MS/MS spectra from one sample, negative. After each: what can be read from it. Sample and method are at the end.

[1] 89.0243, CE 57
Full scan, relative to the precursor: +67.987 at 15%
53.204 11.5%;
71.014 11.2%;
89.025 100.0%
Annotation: Ion formula probably C3H5O3-. A better scan would help confirm this. tR 7.7 min.

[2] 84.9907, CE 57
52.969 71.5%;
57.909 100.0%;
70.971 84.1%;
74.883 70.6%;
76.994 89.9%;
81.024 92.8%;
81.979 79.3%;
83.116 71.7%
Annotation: Reads as inorganic or metal-containing ion. tR 7.7 min.

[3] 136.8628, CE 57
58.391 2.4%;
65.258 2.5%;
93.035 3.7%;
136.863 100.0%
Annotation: Reads as inorganic or metal-containing ion. A better scan would help confirm this. tR 8.0 min.

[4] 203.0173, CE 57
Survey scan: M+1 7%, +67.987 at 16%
75.009 24.6% C2H3O3-;
76.477 4.1%;
135.030 100.0% C4H7O5- (loss of CHNaO2)
Annotation: Composition C5H8NaO7-; not identified further. Another ion of the same compound would help confirm this. tR 8.0 min.

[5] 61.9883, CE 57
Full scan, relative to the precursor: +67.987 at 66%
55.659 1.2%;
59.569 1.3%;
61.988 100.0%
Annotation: Composition NO3-; not identified further. Possibly formed in the source. tR 8.0 min.

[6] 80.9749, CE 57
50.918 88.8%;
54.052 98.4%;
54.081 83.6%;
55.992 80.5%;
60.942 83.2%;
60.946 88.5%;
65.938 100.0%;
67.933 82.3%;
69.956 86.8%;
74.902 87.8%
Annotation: Reads as inorganic or metal-containing ion. tR 8.2 min.

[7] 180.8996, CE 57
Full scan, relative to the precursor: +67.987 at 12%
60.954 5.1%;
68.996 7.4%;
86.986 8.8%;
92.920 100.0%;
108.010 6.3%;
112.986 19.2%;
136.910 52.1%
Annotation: Reads as inorganic or metal-containing ion. tR 8.2 min.

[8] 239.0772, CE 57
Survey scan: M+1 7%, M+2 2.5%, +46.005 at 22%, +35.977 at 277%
59.014 99.6% C2H3O2-;
89.024 100.0% C3H5O3-;
101.024 44.1% C4H5O3-;
197.058 42.0%
Annotation: Ion C8H15O8-, likely [M-H]- of C8H16O8; structure open. tR 8.2 min.
Ranked candidates for C8H16O8 [M-H]-: 2-(2,2-dihydroxyethoxy)-6-(hydroxymethyl)oxane-3,4,5-triol, OCC1OC(OCC(O)O)C(O)C(O)C1O, p=0.27; glycero-galacto-Octulose, OCC(O)C1OC(O)(CO)C(O)C(O)C1O, p=0.06; 6-(1,2,3-trihydroxypropyl)oxane-2,3,4,5-tetrol, OCC(O)C(O)C1OC(O)C(O)C(O)C1O, p=0.06; not listed, p=0.61

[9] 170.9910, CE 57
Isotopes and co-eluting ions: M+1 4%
62.989 27.5% CFO2-;
63.005 21.1% C2HF2-;
95.086 13.5%;
106.995 46.7% C3HF2O2- (loss of CHFO2);
126.881 100.0%;
127.001 40.0% C3H2F3O2- (loss of CO2);
170.990 63.0% C4H2F3O4- precursor
Annotation: Ion C4H2F3O4-, likely [M-H]- of C4H3F3O4; structure open. Likely class: Carboxylic acids and derivatives. tR 8.2 min.
Ranked candidates for C4H3F3O4 [M-H]-: 2-(trifluoromethyl)propanedioic acid, O=C(O)C(C(=O)O)C(F)(F)F, p=0.24; 2,2,3-trifluorobutanedioic acid, O=C(O)C(F)C(F)(F)C(=O)O, p=0.23; not listed, p=0.53

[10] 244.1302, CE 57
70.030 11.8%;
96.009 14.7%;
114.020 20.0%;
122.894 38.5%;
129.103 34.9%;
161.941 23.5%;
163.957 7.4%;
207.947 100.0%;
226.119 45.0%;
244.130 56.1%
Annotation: Ion C10H18N3O4-, likely [M-H]- of C10H19N3O4; structure open. The spectrum may be mixed. tR 8.2 min.

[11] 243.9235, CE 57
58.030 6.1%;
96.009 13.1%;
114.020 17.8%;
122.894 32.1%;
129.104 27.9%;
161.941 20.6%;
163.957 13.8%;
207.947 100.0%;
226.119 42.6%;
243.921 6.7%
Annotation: Reads as inorganic or metal-containing ion. The spectrum may be mixed. tR 8.2 min.

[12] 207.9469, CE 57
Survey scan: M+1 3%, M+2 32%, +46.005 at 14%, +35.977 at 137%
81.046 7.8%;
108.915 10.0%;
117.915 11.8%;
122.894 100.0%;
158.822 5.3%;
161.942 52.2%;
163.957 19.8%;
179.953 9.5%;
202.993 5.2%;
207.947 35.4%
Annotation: Reads as inorganic or metal-containing ion. tR 8.2 min.

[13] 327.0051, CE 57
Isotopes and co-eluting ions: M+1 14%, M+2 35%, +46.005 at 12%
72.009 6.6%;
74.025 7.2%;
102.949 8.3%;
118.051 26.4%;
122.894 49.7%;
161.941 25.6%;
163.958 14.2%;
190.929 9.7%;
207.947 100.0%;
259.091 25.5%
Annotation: Unassigned. tR 8.2 min.

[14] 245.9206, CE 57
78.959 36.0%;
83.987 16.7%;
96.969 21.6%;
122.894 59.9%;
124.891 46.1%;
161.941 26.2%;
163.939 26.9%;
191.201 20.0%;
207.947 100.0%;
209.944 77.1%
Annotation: Reads as inorganic or metal-containing ion. tR 8.2 min.

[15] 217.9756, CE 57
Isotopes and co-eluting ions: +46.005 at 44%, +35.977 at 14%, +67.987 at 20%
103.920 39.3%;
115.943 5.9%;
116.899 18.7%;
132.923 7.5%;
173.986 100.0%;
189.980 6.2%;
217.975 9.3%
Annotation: Reads as inorganic or metal-containing ion. tR 8.2 min.

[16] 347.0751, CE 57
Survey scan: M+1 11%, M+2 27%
71.014 14.1% C3H3O2-;
78.959 15.1% CClO2-;
85.029 16.1% C4H5O2-;
95.013 11.5% C5H3O2-;
113.024 85.6% C5H5O3-;
143.035 11.1% C6H7O4-;
161.045 100.0% C6H9O5-;
176.225 10.3%;
311.097 10.7%;
347.075 77.9% C11H20ClO10- precursor
Annotation: Ion C11H20ClO10-, likely [M+Cl]- of C11H20O10; structure open. Another ion of the same compound would help confirm this. tR 8.3 min.

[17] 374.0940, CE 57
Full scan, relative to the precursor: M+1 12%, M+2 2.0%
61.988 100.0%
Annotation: Ion formula probably C11H20NO13-. tR 8.3 min.

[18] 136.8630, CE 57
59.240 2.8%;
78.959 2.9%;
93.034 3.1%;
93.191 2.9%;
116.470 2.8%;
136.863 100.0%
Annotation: Reads as inorganic or metal-containing ion. A better scan would help confirm this. tR 8.3 min.

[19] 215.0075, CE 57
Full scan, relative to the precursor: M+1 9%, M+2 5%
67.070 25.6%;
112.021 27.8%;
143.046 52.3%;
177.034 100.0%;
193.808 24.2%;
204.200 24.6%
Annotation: Composition C5H10ClN2O3S-; not identified further. The selected precursor is its M+2 isotope peak. tR 8.3 min.

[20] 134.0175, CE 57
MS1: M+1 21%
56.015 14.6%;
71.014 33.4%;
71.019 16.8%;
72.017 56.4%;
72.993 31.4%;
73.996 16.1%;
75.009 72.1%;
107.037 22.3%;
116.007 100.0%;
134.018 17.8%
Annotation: Composition C4H5O5-; not identified further. The selected precursor is its M+1 isotope peak. tR 8.4 min.

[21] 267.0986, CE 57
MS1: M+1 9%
63.890 7.5%;
66.953 7.7%;
74.025 17.8% C2H4NO2-;
78.959 9.6%;
89.929 7.4%;
107.050 22.7% C7H7O-;
199.016 12.9%;
230.952 12.2%;
237.088 72.6% C11H13N2O4- (loss of CH2O);
267.098 100.0% C12H15N2O5- precursor
Annotation: Ion formula probably C12H15N2O5-. tR 8.4 min.
Ranked candidates for C12H16N2O5 [M-H]-: Tyrosyl-Serine, NC(Cc1ccc(O)cc1)C(=O)NC(CO)C(=O)O, p=0.31; NC(c1ccccc1)C(O)C(=O)NC(CO)C(=O)O, p=0.12; not listed, p=0.57

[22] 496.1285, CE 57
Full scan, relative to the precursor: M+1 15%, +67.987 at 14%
68.996 64.7% CH2NaO2-;
106.887 5.6%;
112.986 100.0% C2H2NaO4-;
165.102 5.1%;
289.054 9.4% C9H14NaO9-
Annotation: Ion formula probably C16H27NNaO15-. Another ion of the same compound would help confirm this. tR 8.4 min.

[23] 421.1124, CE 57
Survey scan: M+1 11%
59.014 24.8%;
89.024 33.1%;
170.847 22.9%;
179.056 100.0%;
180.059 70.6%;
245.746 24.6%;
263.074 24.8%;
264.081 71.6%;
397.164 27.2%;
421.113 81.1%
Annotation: Unassigned. tR 8.4 min.

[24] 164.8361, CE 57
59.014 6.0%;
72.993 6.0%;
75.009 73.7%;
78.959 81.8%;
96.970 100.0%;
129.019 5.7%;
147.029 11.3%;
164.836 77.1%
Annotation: Unassigned. The spectrum may be mixed. tR 8.5 min.

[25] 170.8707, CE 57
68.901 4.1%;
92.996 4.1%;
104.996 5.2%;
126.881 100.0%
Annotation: Reads as inorganic or metal-containing ion. tR 8.5 min.

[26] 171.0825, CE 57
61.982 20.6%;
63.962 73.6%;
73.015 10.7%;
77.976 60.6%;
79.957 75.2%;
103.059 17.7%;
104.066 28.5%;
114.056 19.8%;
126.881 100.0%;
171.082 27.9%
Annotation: Unassigned. The spectrum may be mixed. tR 8.5 min.

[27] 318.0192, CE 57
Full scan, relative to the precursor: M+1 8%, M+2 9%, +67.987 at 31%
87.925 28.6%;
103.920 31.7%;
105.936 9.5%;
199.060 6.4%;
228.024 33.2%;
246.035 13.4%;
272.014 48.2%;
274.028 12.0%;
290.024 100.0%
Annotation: Mass differences fit CO to 290.024, CO2 to 274.028, CH2O2 to 272.014. Ranked ion formulas (unconfirmed): C13H8N3O5S- 0.87. If C13H8N3O5S-: assigned ions: 290.024 C12H8N3O4S-, 274.028 C12H8N3O3S-, 228.024 C11H6N3OS-. tR 8.5 min.

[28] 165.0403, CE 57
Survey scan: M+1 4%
59.014 11.1% C2H3O2- acetate or sugar cross-ring ion;
72.993 7.4% C2HO3- (loss of C3H8O3);
75.009 100.0% C2H3O3- (loss of C3H6O3);
87.009 4.0% C3H3O3- (loss of C2H6O3);
96.969 4.3%;
129.019 10.5% C5H5O4- (loss of 2 H2O);
147.030 15.4% C5H7O5- (loss of H2O);
165.040 82.7% C5H9O6- precursor
Annotation: Likely Xylonic acid, O=C(O)C(O)C(O)C(O)CO (C5H10O6, [M-H]-). tR 8.6 min.
Ranked candidates for C5H10O6 [M-H]-: Xylonic acid, O=C(O)C(O)C(O)C(O)CO, p=0.77; not listed, p=0.23

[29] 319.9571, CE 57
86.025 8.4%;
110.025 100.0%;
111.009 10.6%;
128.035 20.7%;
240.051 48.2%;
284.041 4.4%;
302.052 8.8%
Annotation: Unknown. The spectrum may be mixed. tR 8.7 min.

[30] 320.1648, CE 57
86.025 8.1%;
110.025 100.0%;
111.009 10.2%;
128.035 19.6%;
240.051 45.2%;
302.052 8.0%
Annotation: No annotation. The spectrum may be mixed. tR 8.7 min.

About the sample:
Source: Homo sapiens
Acquired on: Thermo Q Exactive HF hybrid Orbitrap
Preparation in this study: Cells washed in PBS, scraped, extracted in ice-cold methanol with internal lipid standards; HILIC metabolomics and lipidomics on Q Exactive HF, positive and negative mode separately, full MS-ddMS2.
Sample metadata: treatment: mock infection (DMEM only); time: 4 days; material: A549 cells; strain: A549; genotype: Human
Project: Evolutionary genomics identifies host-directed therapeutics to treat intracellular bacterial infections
